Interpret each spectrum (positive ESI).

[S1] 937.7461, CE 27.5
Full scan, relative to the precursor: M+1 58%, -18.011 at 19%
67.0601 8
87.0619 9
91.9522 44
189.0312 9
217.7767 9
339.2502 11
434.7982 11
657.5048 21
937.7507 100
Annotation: Ion formula C57H102NaO8+; adduct and structure open. This scan alone may not settle the call. RT = 990 s

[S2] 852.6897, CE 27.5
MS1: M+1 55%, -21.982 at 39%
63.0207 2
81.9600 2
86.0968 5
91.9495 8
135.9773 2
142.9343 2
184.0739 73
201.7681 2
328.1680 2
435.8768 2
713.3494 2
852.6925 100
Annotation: Tentatively the lipid PC O-42:4 (C50H94NO7P, [M+H]+). This scan alone may not settle the call. RT = 980 s.
Annotated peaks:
  86.0968 C5H12N+
  184.0739 C5H15NO4P+
  852.6925 C50H95NO7P+ precursor

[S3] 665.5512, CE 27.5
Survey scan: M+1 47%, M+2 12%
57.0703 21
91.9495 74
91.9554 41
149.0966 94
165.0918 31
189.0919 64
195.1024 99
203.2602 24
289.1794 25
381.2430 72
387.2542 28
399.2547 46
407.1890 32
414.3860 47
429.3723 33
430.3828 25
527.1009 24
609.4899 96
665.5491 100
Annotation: Losses from the precursor: C4H8 to 609.4899. By mass alone: 57.0703 C4H9+. Ranked ion formulas (unconfirmed): C44H73O4+ (score 0.41, explains 75%). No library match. RT = 1032 s

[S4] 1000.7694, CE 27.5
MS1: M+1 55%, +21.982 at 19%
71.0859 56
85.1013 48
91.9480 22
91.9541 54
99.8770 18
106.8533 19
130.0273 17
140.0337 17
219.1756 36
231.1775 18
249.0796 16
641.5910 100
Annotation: By mass alone: 85.1013 C6H13+, 71.0859 C5H11+. Formula: undetermined. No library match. RT = 1004 s

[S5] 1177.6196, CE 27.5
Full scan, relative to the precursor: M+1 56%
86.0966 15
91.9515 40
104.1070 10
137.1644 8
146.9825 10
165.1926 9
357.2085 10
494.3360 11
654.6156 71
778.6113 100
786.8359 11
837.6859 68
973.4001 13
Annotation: By mass alone: 104.1070 C5H14NO+, 86.0966 C5H12N+. Formula: undetermined. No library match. RT = 1001 s

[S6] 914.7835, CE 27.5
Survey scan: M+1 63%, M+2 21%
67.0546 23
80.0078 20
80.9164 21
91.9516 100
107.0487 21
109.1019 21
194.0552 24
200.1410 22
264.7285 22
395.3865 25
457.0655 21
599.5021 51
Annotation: Ion formula probably C57H104NO7+. This ion alone may not settle the call. Much of the strong signal is not assigned to this ion. RT = 1034 s

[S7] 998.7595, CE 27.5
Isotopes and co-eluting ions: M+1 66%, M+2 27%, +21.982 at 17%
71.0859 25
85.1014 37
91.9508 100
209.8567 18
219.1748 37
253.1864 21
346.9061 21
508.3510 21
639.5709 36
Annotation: By mass alone: 85.1014 C6H13+, 71.0859 C5H11+. Formula: undetermined. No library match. RT = 980 s

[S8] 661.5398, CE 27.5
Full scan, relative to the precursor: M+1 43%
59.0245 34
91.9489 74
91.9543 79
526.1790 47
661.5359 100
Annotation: Ion formula C39H74NaO6+; adduct and structure open. This scan alone may not settle the call. Much of the strong signal is not assigned to this ion. RT = 985 s

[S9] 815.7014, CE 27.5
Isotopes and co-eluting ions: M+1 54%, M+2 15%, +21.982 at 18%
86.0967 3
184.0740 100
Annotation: C47H96N2O6P+; most likely C47H95N2O6P as [M+H]+. No structure assigned. RT = 989 s.
Annotated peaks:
  184.0740 C5H15NO4P+

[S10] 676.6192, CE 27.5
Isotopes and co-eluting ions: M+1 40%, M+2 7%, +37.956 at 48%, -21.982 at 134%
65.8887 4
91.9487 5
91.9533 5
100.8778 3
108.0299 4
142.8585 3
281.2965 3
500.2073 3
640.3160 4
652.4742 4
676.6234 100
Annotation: Ion formula C41H83NNaO4+; adduct and structure open. This ion alone may not settle the call. RT = 1003 s

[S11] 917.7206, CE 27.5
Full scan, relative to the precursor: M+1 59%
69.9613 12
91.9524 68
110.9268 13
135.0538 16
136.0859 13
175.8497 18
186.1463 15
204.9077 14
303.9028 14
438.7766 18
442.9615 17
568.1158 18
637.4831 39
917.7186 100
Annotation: Ion formula probably C57H98NaO7+. This scan alone may not settle the call. Much of the strong signal is not assigned to this ion. RT = 990 s

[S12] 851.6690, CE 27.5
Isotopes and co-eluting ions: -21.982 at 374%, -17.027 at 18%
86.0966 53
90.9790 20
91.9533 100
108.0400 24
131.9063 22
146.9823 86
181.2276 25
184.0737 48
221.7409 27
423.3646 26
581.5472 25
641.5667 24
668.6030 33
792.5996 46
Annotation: Ion formula probably C48H94NNaO7P+. The selected precursor is its M+1 isotope peak. RT = 1007 s

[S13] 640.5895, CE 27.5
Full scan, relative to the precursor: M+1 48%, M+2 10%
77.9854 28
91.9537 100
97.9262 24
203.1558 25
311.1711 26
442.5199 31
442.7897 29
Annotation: Likely inorganic or metal-containing ion. RT = 983 s

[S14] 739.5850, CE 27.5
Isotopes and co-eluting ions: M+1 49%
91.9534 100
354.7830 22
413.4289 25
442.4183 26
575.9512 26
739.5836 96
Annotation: Ion formula C45H80NaO6+; adduct and structure open. This scan alone may not settle the call. RT = 1023 s

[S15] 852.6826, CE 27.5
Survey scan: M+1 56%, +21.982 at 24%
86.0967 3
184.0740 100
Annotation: Likely the lipid PC O-42:4 (C50H94NO7P, [M+H]+). RT = 1003 s.
Annotated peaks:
  184.0740 C5H15NO4P+

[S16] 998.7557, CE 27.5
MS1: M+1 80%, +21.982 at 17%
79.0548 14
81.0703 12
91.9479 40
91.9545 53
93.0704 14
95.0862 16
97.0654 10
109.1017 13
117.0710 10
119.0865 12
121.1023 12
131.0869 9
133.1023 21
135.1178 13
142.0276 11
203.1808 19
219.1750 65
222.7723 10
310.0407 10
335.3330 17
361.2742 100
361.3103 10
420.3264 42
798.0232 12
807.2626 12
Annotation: By mass alone: 135.1178 C10H15+, 133.1023 C10H13+, 131.0869 C10H11+, 121.1023 C9H13+, 119.0865 C9H11+, 117.0710 C9H9+, 109.1017 C8H13+, 95.0862 C7H11+, 93.0704 C7H9+, 81.0703 C6H9+, 79.0548 C6H7+. Formula: undetermined. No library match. RT = 1011 s

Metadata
Sample origin: Mus musculus
Mass spectrometer: Thermo Q Exactive Orbitrap
Sample: treatment: vehicle; material: blood plasma; medium: high-fat diet; sample source: Plasma; diet: HFD; chromatography: Reversed phase; Thermo Acclaim C30 (150 x 2.1mm,3um)
Project: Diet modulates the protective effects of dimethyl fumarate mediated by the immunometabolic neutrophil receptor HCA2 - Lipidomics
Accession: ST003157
